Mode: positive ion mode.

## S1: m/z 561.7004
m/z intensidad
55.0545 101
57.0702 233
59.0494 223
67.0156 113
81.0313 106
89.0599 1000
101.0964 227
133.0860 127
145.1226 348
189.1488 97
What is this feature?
Small ions: 145.1226 C8H17O2+, 101.0964 C6H13O+, 89.0599 C4H9O2+, 59.0494 C3H7O+, 57.0702 C4H9+, 55.0545 C4H7+. Commonly read as 89.0599 (polyethylene glycol unit), though other structures fit. Retention time: 1175 s.

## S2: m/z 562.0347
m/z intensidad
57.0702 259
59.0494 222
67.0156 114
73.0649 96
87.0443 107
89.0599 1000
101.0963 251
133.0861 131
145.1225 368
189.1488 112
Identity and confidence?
Small ions: 145.1225 C8H17O2+, 101.0963 C6H13O+, 89.0599 C4H9O2+, 87.0443 C4H7O2+, 73.0649 C4H9O+, 59.0494 C3H7O+, 57.0702 C4H9+. Commonly read as 89.0599 (polyethylene glycol unit), though other structures fit. Retention time: 1176 s.

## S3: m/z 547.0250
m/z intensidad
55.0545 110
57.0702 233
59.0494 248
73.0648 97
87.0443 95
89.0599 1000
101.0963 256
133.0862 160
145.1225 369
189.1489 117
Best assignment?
Small ions: 133.0862 C6H13O3+, 101.0963 C6H13O+, 89.0599 C4H9O2+, 87.0443 C4H7O2+, 59.0494 C3H7O+, 57.0702 C4H9+, 55.0545 C4H7+. Commonly read as 133.0862 (polyethylene glycol unit), 89.0599 (polyethylene glycol unit), though other structures fit. Retention time: 1175 s.

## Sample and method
Mass spectrometer: Q Exactive HF
Run details: extract: solid-phase extraction (HLB disk), acetonitrile/water 10:90; material: river surface water; method: LC-HRMS Q Exactive HF, positive mode; setting: river, Luxembourg monitoring
Study: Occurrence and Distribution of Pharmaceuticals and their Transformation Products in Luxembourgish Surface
